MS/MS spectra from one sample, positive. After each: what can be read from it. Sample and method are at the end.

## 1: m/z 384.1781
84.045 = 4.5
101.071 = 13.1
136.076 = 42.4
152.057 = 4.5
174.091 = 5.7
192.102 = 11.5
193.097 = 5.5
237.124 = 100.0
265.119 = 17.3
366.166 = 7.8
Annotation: Fragments with one fitting formula: 136.076 C8H10NO+, 101.071 C4H9N2O+. Ranked ion formulas (unconfirmed): C17H26N3O7+ 0.19. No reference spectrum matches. Retention time: 0.8 min.

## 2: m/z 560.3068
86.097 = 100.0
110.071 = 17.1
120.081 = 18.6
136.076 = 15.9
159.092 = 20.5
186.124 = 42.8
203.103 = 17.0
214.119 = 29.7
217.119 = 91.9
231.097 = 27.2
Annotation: Fragments with one fitting formula: 159.092 C10H11N2+, 136.076 C8H10NO+, 120.081 C8H10N+, 110.071 C5H8N3+, 86.097 C5H12N+. No confident formula. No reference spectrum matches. Retention time: 2.1 min.

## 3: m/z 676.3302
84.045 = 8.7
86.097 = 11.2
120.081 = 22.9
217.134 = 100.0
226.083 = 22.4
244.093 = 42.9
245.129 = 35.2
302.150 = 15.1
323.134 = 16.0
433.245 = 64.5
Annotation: Fragments with one fitting formula: 120.081 C8H10N+, 86.097 C5H12N+, 84.045 C4H6NO+. No confident formula. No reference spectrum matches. Retention time: 2.4 min.

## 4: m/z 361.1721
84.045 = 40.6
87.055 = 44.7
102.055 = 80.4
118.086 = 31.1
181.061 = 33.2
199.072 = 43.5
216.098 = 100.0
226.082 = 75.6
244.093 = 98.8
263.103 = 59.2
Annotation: [M+H]+ of C14H24N4O7; a weak lead is Asn-Glu-Val, CC(C)C(NC(=O)C(CCC(=O)O)NC(=O)C(N)CC(N)=O)C(=O)O or something close to it. Retention time: 0.7 min.
Annotated peaks: 84.045 C4H6NO+; 87.055 C3H7N2O+; 102.055 C4H8NO2+; 118.086 C5H12NO2+; 181.061 C8H9N2O3+; 199.072 C8H11N2O4+; 216.098 C8H14N3O4+; 226.082 C9H12N3O4+; 244.093 C9H14N3O5+; 263.103 C13H15N2O4+
Chance of each structure for C14H24N4O7 [M+H]+: Asn-Glu-Val, CC(C)C(NC(=O)C(CCC(=O)O)NC(=O)C(N)CC(N)=O)C(=O)O: 0.66; none of these: 0.34

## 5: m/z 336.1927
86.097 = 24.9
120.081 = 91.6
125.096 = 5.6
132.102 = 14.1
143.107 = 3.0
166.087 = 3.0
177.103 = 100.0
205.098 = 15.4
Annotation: C17H26N3O4+; most likely C17H25N3O4 as [M+H]+. No structure assigned. Retention time: 2.2 min.
Annotated peaks: 86.097 C5H12N+; 120.081 C8H10N+; 125.096 C8H13O+; 132.102 C6H14NO2+; 177.103 C10H13N2O+; 205.098 C11H13N2O2+
Chance of each structure for C17H25N3O4 [M+H]+: Gly-Phe-Leu, CC(C)CC(NC(=O)C(Cc1ccccc1)NC(=O)CN)C(=O)O: 0.20; Gly-Phe-Ile, CCC(C)C(NC(=O)C(Cc1ccccc1)NC(=O)CN)C(=O)O: 0.06; Phe-Gly-Leu, CC(C)CC(NC(=O)CNC(=O)C(N)Cc1ccccc1)C(=O)O: 0.03; none of these: 0.71

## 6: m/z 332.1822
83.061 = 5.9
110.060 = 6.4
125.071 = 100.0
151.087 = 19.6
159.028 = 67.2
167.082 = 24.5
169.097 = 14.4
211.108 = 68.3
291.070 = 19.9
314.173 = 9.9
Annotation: C14H26N3O6+; most likely C14H25N3O6 as [M+H]+. No structure assigned. Retention time: 0.7 min.
Annotated peaks: 83.061 C4H7N2+; 110.060 C6H8NO+; 125.071 C6H9N2O+; 151.087 C8H11N2O+; 159.028 C4H5N3O4+•; 167.082 C8H11N2O2+; 169.097 C8H13N2O2+; 211.108 C10H15N2O3+; 314.173 C14H24N3O5+

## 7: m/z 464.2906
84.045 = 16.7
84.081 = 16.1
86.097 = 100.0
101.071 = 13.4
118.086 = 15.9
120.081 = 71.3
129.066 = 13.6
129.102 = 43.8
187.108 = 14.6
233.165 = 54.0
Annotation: Fragments with one fitting formula: 129.102 C6H13N2O+, 129.066 C5H9N2O2+, 120.081 C8H10N+, 118.086 C5H12NO2+, 101.071 C4H9N2O+, 86.097 C5H12N+, 84.081 C5H10N+, 84.045 C4H6NO+. Ranked ion formulas (unconfirmed): C28H38N3O3+ 0.24. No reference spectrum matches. Retention time: 2.1 min.

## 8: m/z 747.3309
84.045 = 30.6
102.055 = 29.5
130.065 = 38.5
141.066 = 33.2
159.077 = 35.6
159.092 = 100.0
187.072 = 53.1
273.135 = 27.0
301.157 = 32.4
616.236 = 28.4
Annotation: Ion formula probably C33H47N8O12+. Retention time: 2.3 min.
Annotated peaks: 84.045 C4H6NO+; 102.055 C4H8NO2+; 130.065 C9H8N+; 141.066 C6H9N2O2+; 159.077 C6H11N2O3+; 159.092 C10H11N2+; 187.072 C7H11N2O4+; 273.135 C14H17N4O2+; 301.157 C20H19N3+•; 616.236 C27H34N7O10+

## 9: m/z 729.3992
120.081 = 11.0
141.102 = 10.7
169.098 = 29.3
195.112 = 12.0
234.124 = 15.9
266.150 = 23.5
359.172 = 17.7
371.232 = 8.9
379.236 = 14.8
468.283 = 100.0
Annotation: Fragments with one fitting formula: 169.098 C8H13N2O2+, 141.102 C7H13N2O+, 120.081 C8H10N+. No confident formula. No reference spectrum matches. Retention time: 2.2 min.

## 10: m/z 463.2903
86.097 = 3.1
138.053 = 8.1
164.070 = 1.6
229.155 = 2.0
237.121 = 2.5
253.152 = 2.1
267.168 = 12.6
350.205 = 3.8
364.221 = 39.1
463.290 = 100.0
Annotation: C22H40N4NaO5+; most likely C22H40N4O5 as [M+Na]+. No structure assigned. This ion alone may not settle the call. Retention time: 2.3 min.
Annotated peaks: 86.097 C5H12N+; 138.053 C5H9NNaO2+; 229.155 C11H21N2O3+; 237.121 C10H18N2NaO3+; 267.168 C12H24N2NaO3+; 350.205 C16H29N3NaO4+; 364.221 C17H31N3NaO4+; 463.290 precursor

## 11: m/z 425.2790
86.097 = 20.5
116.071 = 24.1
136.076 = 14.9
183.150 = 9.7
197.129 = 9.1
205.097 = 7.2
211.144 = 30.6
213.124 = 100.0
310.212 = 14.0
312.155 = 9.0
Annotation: Fragments with one fitting formula: 136.076 C8H10NO+, 116.071 C5H10NO2+, 86.097 C5H12N+. No confident formula. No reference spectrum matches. Retention time: 2.2 min.

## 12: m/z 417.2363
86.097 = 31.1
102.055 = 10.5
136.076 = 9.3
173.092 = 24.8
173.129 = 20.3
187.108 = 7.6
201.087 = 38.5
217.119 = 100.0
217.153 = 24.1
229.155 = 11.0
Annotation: Ion formula probably C18H33N4O7+. This scan alone may not settle the call. Retention time: 2.0 min.
Annotated peaks: 86.097 C5H12N+; 102.055 C4H8NO2+; 136.076 C8H10NO+; 173.092 C7H13N2O3+; 173.129 C8H17N2O2+; 187.108 C8H15N2O3+; 201.087 C8H13N2O4+; 217.119 C9H17N2O4+; 229.155 C11H21N2O3+

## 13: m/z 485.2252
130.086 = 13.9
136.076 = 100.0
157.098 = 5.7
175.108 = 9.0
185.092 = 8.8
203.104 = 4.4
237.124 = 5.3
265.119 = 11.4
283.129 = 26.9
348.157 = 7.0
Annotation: C21H33N4O9+; most likely C21H32N4O9 as [M+H]+. No structure assigned. Retention time: 1.0 min.
Annotated peaks: 130.086 C6H12NO2+; 136.076 C8H10NO+; 157.098 C7H13N2O2+; 175.108 C7H15N2O3+; 185.092 C8H13N2O3+; 203.104 C8H15N2O4+; 237.124 C12H17N2O3+; 265.119 C13H17N2O4+; 283.129 C13H19N2O5+; 348.157 C17H22N3O5+

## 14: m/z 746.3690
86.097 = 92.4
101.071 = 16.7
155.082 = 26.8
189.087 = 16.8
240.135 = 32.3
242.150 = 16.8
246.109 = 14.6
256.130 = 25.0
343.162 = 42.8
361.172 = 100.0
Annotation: Fragments with one fitting formula: 155.082 C7H11N2O2+, 101.071 C4H9N2O+, 86.097 C5H12N+. No confident formula. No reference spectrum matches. Retention time: 2.0 min.

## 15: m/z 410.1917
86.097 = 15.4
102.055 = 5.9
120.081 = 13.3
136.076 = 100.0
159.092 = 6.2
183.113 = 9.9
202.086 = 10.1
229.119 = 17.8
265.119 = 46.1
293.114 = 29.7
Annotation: [M+H]+ of C19H27N3O7; a weak lead is Glu-Tyr-Val, CC(C)C(NC(=O)C(Cc1ccc(O)cc1)NC(=O)C(N)CCC(=O)O)C(=O)O or something close to it. Retention time: 2.1 min.
Annotated peaks: 86.097 C5H12N+; 102.055 C4H8NO2+; 120.081 C8H10N+; 136.076 C8H10NO+; 159.092 C10H11N2+; 183.113 C9H15N2O2+; 202.086 C12H12NO2+; 229.119 C10H17N2O4+; 265.119 C13H17N2O4+; 293.114 C14H17N2O5+
Chance of each structure for C19H27N3O7 [M+H]+: Tyr-Glu-Val, CC(C)C(NC(=O)C(CCC(=O)O)NC(=O)C(N)Cc1ccc(O)cc1)C(=O)O: 0.14; Glu-Tyr-Val, CC(C)C(NC(=O)C(Cc1ccc(O)cc1)NC(=O)C(N)CCC(=O)O)C(=O)O: 0.05; none of these: 0.81

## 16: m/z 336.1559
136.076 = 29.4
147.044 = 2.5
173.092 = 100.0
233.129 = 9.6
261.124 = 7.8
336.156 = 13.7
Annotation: [M+H]+ of C16H21N3O5; probably Tyr-Pro-Gly, NC(Cc1ccc(O)cc1)C(=O)N1CCCC1C(=O)NCC(=O)O or a near isomer. Retention time: 1.1 min.
Annotated peaks: 136.076 C8H10NO+; 173.092 C7H13N2O3+; 233.129 C13H17N2O2+; 261.124 C14H17N2O3+; 336.156 precursor
Chance of each structure for C16H21N3O5 [M+H]+: Tyr-Pro-Gly, NC(Cc1ccc(O)cc1)C(=O)N1CCCC1C(=O)NCC(=O)O: 0.77; none of these: 0.23

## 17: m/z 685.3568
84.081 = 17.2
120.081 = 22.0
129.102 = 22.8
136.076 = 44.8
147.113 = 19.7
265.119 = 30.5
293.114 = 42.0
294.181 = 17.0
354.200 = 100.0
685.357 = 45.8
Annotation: C34H49N6O9+; most likely C34H48N6O9 as [M+H]+. No structure assigned. Retention time: 2.1 min.
Annotated peaks: 84.081 C5H10N+; 120.081 C8H10N+; 129.102 C6H13N2O+; 136.076 C8H10NO+; 147.113 C6H15N2O2+; 294.181 C15H24N3O3+; 685.357 precursor
Chance of each structure for C34H48N6O9 [M+H]+: CC(C)C(NC(=O)C(N)Cc1ccc(O)cc1)C(=O)NC(CCC(=O)O)C(=O)NC(Cc1ccccc1)C(=O)NC(CCCCN)C(=O)O: 0.07; CC(C)C(NC(=O)C(Cc1ccccc1)NC(=O)C(CCC(=O)O)NC(=O)C(N)Cc1ccc(O)cc1)C(=O)NC(CCCCN)C(=O)O (in silico): 0.05; NCCCCC(NC(=O)C(Cc1ccccc1)NC(=O)C(Cc1ccc(O)cc1)NC(=O)C(N)CCCCNC(=O)CCC(=O)O)C(=O)O (in silico): 0.04; none of these: 0.84

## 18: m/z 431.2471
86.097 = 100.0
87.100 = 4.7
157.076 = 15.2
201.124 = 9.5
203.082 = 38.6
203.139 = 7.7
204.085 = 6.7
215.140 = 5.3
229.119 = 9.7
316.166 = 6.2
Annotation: Fragments with one fitting formula: 157.076 C10H9N2+, 86.097 C5H12N+. No confident formula. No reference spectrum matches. Retention time: 2.1 min.

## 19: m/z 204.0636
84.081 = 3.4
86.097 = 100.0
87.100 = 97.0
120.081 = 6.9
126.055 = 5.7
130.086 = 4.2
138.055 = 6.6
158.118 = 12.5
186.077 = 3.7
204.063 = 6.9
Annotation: Composition C9H11NNaO3+; not identified further. This ion alone may not settle the call. Some main peaks are unassigned, so the spectrum may be mixed. Retention time: 0.7 min.

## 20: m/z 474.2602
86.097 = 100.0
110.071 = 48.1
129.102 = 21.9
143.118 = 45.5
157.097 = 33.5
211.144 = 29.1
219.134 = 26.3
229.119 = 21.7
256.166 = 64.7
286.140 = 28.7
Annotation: Ion formula probably C25H36N3O6+. Retention time: 2.0 min.
Annotated peaks: 86.097 C5H12N+; 110.071 C5H8N3+; 129.102 C6H13N2O+; 143.118 C7H15N2O+; 157.097 C7H13N2O2+; 211.144 C11H19N2O2+; 219.134 C9H19N2O4+; 229.119 C10H17N2O4+; 256.166 C12H22N3O3+; 286.140 C12H20N3O5+

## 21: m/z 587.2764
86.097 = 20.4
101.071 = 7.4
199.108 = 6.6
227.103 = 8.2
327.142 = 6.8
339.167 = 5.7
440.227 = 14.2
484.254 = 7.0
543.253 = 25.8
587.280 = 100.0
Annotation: Fragments with one fitting formula: 101.071 C4H9N2O+, 86.097 C5H12N+. No confident formula. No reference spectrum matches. Retention time: 2.2 min.

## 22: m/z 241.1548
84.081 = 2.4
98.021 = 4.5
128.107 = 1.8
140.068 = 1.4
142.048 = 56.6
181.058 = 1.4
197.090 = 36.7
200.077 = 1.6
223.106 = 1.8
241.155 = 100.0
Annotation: Ion formula probably C12H21N2O3+. The call may need more than this one scan. Retention time: 0.6 min.

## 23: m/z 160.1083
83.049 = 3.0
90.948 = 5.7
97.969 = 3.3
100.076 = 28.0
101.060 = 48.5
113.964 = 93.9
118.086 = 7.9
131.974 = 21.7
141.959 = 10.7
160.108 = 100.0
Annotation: C6H14N3O2+; most likely C6H13N3O2 as [M+H]+. No structure assigned. Retention time: 0.6 min.

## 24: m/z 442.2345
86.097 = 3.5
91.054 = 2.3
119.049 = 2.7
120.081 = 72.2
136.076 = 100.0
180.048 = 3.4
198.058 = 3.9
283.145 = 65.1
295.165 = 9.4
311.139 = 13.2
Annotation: C24H32N3O5+; most likely C24H31N3O5 as [M+H]+. No structure assigned. Class: Carboxylic acids and derivatives. Retention time: 2.5 min.
Annotated peaks: 120.081 C8H10N+; 136.076 C8H10NO+; 283.145 C17H19N2O2+; 295.165 C15H23N2O4+; 311.139 C18H19N2O3+
Chance of each structure for C24H31N3O5 [M+H]+: Tyr-Phe-Leu, CC(C)CC(NC(=O)C(Cc1ccccc1)NC(=O)C(N)Cc1ccc(O)cc1)C(=O)O: 0.09; Phe-Tyr-Leu, CC(C)CC(NC(=O)C(Cc1ccc(O)cc1)NC(=O)C(N)Cc1ccccc1)C(=O)O: 0.08; Phe-Tyr-Ile, CCC(C)C(NC(=O)C(Cc1ccc(O)cc1)NC(=O)C(N)Cc1ccccc1)C(=O)O: 0.06; Tyr-Phe-Ile, CCC(C)C(NC(=O)C(Cc1ccccc1)NC(=O)C(N)Cc1ccc(O)cc1)C(=O)O: 0.04; none of these: 0.73

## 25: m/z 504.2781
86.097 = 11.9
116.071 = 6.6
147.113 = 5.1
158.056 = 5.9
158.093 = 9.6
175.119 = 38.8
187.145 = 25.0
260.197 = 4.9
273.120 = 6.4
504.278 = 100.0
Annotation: Fragments with one fitting formula: 158.093 C6H12N3O2+, 147.113 C6H15N2O2+, 116.071 C5H10NO2+, 86.097 C5H12N+. No confident formula. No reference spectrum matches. Retention time: 0.6 min.

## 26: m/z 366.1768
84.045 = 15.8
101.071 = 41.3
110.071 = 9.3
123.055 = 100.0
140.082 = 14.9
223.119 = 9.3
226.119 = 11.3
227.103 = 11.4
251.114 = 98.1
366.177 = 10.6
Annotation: Ion formula probably C16H24N5O5+. Retention time: 0.7 min.
Annotated peaks: 84.045 C4H6NO+; 101.071 C4H9N2O+; 110.071 C5H8N3+; 123.055 C6H7N2O+; 140.082 C6H10N3O+; 223.119 C10H15N4O2+; 226.119 C10H16N3O3+; 227.103 C10H15N2O4+; 251.114 C11H15N4O3+; 366.177 precursor
Chance of each structure for C16H23N5O5 [M+H]+: NC(=O)CCC(NC(=O)CCc1cnc[nH]1)C(=O)N1CCCC1C(=O)O (in silico): 0.19; none of these: 0.81

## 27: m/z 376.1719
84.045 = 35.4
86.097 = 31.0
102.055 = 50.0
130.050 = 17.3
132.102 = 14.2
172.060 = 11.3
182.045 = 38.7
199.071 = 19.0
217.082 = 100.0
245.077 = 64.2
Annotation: [M+H]+ of C15H25N3O8; a weak lead is Asp-Glu-Leu, CC(C)CC(NC(=O)C(CCC(=O)O)NC(=O)C(N)CC(=O)O)C(=O)O or something close to it. Retention time: 2.0 min.
Annotated peaks: 84.045 C4H6NO+; 86.097 C5H12N+; 102.055 C4H8NO2+; 130.050 C5H8NO3+; 132.102 C6H14NO2+; 172.060 C7H10NO4+; 182.045 C8H8NO4+; 199.071 C8H11N2O4+; 217.082 C8H13N2O5+; 245.077 C9H13N2O6+
Chance of each structure for C15H25N3O8 [M+H]+: Asp-Glu-Ile, CCC(C)C(NC(=O)C(CCC(=O)O)NC(=O)C(N)CC(=O)O)C(=O)O: 0.09; Asp-Glu-Leu, CC(C)CC(NC(=O)C(CCC(=O)O)NC(=O)C(N)CC(=O)O)C(=O)O: 0.08; none of these: 0.83

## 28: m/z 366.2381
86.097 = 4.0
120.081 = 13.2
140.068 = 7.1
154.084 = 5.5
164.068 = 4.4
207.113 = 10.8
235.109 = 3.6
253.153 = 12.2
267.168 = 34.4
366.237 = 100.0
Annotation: C17H33N3NaO4+; most likely C17H33N3O4 as [M+Na]+. No structure assigned. Retention time: 2.3 min.
Annotated peaks: 86.097 C5H12N+; 120.081 C8H10N+; 140.068 C5H11NNaO2+; 154.084 C6H13NNaO2+; 164.068 C7H11NNaO2+; 253.153 C11H22N2NaO3+; 267.168 C12H24N2NaO3+; 366.237 precursor

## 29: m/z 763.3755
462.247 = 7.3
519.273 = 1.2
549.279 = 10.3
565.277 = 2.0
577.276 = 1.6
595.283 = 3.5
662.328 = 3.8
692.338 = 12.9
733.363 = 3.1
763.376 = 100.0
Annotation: C36H52N8NaO9+; most likely C36H52N8O9 as [M+Na]+. No structure assigned. Class: Polypeptides. This ion alone may not settle the call. Retention time: 2.4 min.
Annotated peaks: 733.363 C35H50N8NaO8+; 763.376 precursor

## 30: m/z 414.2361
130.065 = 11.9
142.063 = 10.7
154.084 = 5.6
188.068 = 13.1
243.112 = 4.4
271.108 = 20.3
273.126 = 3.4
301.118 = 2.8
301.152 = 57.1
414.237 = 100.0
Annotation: [M+Na]+ of C21H33N3O4; a weak lead is Phe-Leu-Ile, CCC(C)C(NC(=O)C(CC(C)C)NC(=O)C(N)Cc1ccccc1)C(=O)O or something close to it. Retention time: 2.5 min.
Annotated peaks: 130.065 C9H8N+; 142.063 C8H9NNa+; 154.084 C6H13NNaO2+; 188.068 C9H11NNaO2+; 243.112 C14H15N2O2+; 301.152 C15H22N2NaO3+; 414.237 precursor

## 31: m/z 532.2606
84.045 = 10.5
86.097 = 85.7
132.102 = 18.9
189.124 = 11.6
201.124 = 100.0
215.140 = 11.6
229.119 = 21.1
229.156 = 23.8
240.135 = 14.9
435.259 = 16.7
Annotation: Fragments with one fitting formula: 132.102 C6H14NO2+, 86.097 C5H12N+, 84.045 C4H6NO+. No confident formula. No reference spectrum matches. Retention time: 2.2 min.

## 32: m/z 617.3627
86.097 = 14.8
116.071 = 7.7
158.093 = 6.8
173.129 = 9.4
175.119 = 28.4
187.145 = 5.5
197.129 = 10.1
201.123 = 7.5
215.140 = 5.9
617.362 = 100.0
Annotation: Fragments with one fitting formula: 173.129 C8H17N2O2+, 158.093 C6H12N3O2+, 116.071 C5H10NO2+, 86.097 C5H12N+. No confident formula. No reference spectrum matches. Retention time: 1.9 min.

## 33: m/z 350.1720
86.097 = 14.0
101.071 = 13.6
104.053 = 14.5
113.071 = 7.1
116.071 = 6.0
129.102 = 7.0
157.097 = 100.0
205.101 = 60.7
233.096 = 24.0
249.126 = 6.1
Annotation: Fragments with one fitting formula: 157.097 C7H13N2O2+, 129.102 C6H13N2O+, 116.071 C5H10NO2+, 113.071 C5H9N2O+, 101.071 C4H9N2O+, 86.097 C5H12N+. Ranked ion formulas (unconfirmed): C17H24N3O5+ 0.39. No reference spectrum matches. Retention time: 2.0 min.

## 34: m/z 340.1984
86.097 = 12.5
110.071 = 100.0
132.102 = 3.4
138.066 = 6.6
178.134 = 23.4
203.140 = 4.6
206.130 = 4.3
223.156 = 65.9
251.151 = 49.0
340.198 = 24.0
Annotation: [M+H]+ of C15H25N5O4; a weak lead is CC(C)CC(NC(=O)C(N)Cc1cnc[nH]1)C(=O)NC(C)C(=O)O or something close to it. Class: Polypeptides. Retention time: 0.6 min.
Annotated peaks: 86.097 C5H12N+; 110.071 C5H8N3+; 138.066 C6H8N3O+; 178.134 C10H16N3+; 203.140 C9H19N2O3+; 206.130 C11H16N3O+; 223.156 C11H19N4O+; 251.151 C12H19N4O2+; 340.198 precursor
Chance of each structure for C15H25N5O4 [M+H]+: CC(C)CC(NC(=O)C(N)Cc1cnc[nH]1)C(=O)NC(C)C(=O)O: 0.09; CCC(C)C(NC(=O)C(N)Cc1cnc[nH]1)C(=O)NC(C)C(=O)O: 0.05; none of these: 0.86

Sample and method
Species: Mus musculus
MS platform: Q Exactive
Preparation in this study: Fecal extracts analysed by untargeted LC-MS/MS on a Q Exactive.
Sample metadata: medium: high-fat diet; material: feces; treatment: BSH inactive (BSH-)
Title: BSH diet mouse fecal QE
Keywords: bile, bile salt hydrolase, diet, fecal
